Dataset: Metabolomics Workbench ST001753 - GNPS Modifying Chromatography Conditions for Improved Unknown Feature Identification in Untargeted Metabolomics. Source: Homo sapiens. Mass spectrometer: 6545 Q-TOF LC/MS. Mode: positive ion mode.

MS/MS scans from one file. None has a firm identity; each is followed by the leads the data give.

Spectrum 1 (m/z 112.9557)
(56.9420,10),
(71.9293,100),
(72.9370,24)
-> Likely inorganic or metal-containing ion. (p = 0.80)

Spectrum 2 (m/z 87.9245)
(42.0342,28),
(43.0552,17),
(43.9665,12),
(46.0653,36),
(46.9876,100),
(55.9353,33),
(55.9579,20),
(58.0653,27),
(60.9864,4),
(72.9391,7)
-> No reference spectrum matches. No confident formula.

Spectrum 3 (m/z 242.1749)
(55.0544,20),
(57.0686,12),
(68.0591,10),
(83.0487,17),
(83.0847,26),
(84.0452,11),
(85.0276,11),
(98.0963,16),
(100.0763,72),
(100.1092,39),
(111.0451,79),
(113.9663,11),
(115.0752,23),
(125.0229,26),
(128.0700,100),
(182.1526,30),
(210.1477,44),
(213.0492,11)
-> Main product ions: 210.1477 C12H20NO2+, 128.0700 C6H10NO2+, 100.0763 C5H10NO+. Likely formula C13H23NO3 ([M+H]+, ion C13H24NO3+). (p = 0.72).
Chance of each structure for C13H23NO3 [M+H]+: methyl 6-(cyclohexylamino)-6-oxohexanoate, COC(=O)CCCCC(=O)NC1CCCCC1, p=0.14; CC(=O)OCCCCC(=O)NC1CCCCC1 (in silico), p=0.03; none of these, p=0.83

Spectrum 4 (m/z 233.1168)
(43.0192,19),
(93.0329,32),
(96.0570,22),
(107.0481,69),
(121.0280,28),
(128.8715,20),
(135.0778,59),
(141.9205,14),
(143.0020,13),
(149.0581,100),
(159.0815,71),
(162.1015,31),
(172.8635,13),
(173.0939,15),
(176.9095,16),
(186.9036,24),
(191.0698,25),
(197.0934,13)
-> Peaks explained: 191.0698 C11H11O3+, 121.0280 C7H5O2+, 107.0481 C7H7O+, 93.0329 C6H5O+. Ion formula probably C14H17O3+. Much of the strong signal is not assigned to this ion.

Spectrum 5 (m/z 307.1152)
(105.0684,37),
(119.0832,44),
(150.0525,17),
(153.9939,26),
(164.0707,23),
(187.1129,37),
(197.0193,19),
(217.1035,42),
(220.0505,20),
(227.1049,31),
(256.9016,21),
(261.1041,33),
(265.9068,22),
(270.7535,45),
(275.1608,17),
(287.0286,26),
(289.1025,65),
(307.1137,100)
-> Ion formula probably C14H20NaO6+.

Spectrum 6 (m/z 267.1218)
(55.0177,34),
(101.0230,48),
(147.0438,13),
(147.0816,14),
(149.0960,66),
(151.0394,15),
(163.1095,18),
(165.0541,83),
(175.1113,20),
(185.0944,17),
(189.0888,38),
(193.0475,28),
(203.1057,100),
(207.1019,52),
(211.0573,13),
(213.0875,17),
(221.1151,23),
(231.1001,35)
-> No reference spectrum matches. Formula candidates: C14H19O5+ 0.78. Top candidate: [M+H]+ of C14H18O5. Neutral losses: 2 H2O to 231.1001, CH2O2 to 221.1151, CH2O2 + H2O to 203.1057. Low-mass fragments fit 149.0960 C10H13O+, 101.0230 C4H5O3+, 55.0177 C3H3O+.

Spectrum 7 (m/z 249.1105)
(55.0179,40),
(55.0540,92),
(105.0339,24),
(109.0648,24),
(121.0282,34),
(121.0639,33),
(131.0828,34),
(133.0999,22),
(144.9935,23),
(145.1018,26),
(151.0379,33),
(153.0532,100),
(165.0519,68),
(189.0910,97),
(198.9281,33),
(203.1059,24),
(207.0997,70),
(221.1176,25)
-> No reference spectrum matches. No confident formula. Neutral losses: C2H2O to 207.0997. Low-mass fragments fit 109.0648 C7H9O+, 55.0540 C4H7+, 55.0179 C3H3O+.

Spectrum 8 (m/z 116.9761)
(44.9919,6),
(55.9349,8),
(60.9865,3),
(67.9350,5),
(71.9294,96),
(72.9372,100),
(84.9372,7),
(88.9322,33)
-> Likely inorganic or metal-containing ion. (p = 0.80)

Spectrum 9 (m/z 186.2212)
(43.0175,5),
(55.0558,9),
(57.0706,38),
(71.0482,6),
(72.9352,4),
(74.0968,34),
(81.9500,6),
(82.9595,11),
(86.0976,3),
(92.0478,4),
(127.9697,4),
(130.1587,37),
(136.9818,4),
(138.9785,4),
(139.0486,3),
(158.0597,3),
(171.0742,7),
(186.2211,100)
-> Ion formula probably C12H28N+. This spectrum alone may not be enough to confirm it. (p = 0.84)

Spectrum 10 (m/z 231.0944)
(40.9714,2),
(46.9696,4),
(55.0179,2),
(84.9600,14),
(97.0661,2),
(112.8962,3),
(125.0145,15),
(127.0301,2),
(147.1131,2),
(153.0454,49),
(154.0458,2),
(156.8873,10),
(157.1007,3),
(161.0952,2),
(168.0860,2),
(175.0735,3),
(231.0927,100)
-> Ion formula probably C14H16OP+. This spectrum alone may not be enough to confirm it. (p = 0.81).
Chance of each structure for C14H15OP [M+H]+: Ethyldiphenylphosphine oxide, CCP(=O)(c1ccccc1)c1ccccc1, p=0.48; none of these, p=0.52

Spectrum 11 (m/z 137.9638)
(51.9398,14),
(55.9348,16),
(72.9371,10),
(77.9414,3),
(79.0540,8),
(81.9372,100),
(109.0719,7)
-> Likely inorganic or metal-containing ion. (p = 0.80)

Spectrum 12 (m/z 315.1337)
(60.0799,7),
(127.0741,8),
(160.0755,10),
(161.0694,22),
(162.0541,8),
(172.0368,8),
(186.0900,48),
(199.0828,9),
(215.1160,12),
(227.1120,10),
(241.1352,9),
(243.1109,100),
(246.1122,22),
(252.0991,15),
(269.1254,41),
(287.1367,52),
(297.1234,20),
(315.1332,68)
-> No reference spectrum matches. No confident formula. Neutral losses: H2O to 297.1234, C5H7NO3 to 186.0900.

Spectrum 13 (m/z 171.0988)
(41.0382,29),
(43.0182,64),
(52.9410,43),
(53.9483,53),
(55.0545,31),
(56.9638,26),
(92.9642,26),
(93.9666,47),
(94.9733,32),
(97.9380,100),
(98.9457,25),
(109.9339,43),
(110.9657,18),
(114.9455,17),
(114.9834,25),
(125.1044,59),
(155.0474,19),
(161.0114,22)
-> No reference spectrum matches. No confident formula.

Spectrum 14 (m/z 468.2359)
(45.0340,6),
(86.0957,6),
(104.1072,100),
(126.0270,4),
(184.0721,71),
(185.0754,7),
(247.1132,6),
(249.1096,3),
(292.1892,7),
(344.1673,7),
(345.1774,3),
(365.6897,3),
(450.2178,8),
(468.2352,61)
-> Main product ions: 184.0721 C5H15NO4P+, 104.1072 C5H14NO+. Tentatively the lipid LPC 12:2;O2 (C20H38NO9P, [M+H]+). (p = 0.54)

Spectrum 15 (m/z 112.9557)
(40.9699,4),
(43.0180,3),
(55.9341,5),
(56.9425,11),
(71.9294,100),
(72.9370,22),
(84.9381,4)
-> Likely inorganic or metal-containing ion. (p = 0.80)

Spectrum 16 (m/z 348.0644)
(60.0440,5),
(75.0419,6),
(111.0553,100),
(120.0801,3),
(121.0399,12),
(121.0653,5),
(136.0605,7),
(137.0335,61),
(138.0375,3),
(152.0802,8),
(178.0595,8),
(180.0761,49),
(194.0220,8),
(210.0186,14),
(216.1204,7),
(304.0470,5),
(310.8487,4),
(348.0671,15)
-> Assigned ions: 137.0335 C6H5N2O2+, 111.0553 C5H7N2O+. [M+H]+ of C15H13N3O5S; best candidate, uncertain: 5'-Hydroxypiroxicam, CN1C(C(=O)Nc2ccc(O)cn2)=C(O)c2ccccc2S1(=O)=O. Likely class: Benzothiazines. (p = 0.53).
Chance of each structure for C15H13N3O5S [M+H]+: 5'-Hydroxypiroxicam, CN1C(C(=O)Nc2ccc(O)cn2)=C(O)c2ccccc2S1(=O)=O, p=0.53; CN1C(C(=O)Nc2ncccc2O)=C(O)c2ccccc2S1(=O)=O, p=0.19; CN1C(C(=O)N=c2ccccn2O)=C(O)c2ccccc2S1(=O)=O, p=0.06; CN1C(C(=O)Nc2cc(=O)cc[nH]2)=C(O)c2ccccc2S1(=O)=O, p=0.04; none of these, p=0.18

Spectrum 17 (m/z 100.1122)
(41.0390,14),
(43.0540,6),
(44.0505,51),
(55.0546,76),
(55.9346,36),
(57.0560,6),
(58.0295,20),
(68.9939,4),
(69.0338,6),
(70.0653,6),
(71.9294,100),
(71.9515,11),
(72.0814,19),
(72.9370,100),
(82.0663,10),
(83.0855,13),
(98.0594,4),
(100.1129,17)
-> Fragment formulas: 72.0814 C4H10N+, 55.0546 C4H7+, 41.0390 C3H5+. Likely formula C6H13N ([M+H]+, ion C6H14N+). Much of the strong signal is not assigned to this ion.

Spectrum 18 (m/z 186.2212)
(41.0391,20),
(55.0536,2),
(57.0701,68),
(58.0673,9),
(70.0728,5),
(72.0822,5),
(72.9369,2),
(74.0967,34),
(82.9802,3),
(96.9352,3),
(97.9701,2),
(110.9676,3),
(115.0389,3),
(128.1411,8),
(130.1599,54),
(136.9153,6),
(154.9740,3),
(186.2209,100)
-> Ion formula probably C12H28N+. This spectrum alone may not be enough to confirm it. (p = 0.84)

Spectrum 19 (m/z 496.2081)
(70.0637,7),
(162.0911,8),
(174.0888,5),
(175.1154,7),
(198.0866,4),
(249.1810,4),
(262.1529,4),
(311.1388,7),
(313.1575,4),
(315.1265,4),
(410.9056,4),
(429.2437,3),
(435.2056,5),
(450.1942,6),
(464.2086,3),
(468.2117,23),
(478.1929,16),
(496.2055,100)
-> Main product ions: 468.2117 C25H30N3O6+, 162.0911 C10H12NO+. Ion formula probably C26H30N3O7+.

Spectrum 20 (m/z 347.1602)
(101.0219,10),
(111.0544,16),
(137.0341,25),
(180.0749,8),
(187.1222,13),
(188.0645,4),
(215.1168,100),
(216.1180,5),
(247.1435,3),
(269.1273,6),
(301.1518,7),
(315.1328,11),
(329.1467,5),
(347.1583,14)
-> Fragments: 215.1168 C13H15N2O+, 137.0341 C6H5N2O2+, 111.0544 C5H7N2O+. Likely formula C18H22N2O5 ([M+H]+, ion C18H23N2O5+). (p = 0.86)

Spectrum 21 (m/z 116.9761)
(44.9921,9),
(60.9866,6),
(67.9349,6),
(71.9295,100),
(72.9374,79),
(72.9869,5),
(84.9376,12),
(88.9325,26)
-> Likely inorganic or metal-containing ion. (p = 0.80)

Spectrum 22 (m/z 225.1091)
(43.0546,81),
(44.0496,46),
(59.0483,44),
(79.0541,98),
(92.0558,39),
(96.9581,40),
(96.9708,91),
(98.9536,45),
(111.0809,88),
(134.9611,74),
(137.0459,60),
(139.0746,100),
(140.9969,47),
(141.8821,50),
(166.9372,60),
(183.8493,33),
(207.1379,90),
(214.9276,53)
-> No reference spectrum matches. No confident formula. Low-mass fragments fit 59.0483 C3H7O+, 44.0496 C2H6N+, 43.0546 C3H7+.

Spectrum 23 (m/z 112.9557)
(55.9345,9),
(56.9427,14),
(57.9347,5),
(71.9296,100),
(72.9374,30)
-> Likely inorganic or metal-containing ion. (p = 0.80)

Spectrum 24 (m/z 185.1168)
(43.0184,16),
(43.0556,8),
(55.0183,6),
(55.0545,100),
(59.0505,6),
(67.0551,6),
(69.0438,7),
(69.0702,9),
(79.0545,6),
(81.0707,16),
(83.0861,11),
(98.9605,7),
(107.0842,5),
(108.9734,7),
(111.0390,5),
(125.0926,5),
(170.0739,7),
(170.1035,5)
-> Ion formula probably C10H17O3+. This spectrum alone may not be enough to confirm it. (p = 0.83).
Chance of each structure for C10H18O4 [M+H-H2O]+: COC(=O)CCCCCCCC(=O)O, p=0.32; none of these, p=0.68

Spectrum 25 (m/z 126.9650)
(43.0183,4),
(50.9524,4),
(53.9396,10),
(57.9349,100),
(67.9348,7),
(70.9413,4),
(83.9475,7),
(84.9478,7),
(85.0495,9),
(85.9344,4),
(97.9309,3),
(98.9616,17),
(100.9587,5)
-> Likely inorganic or metal-containing ion. (p = 0.80)
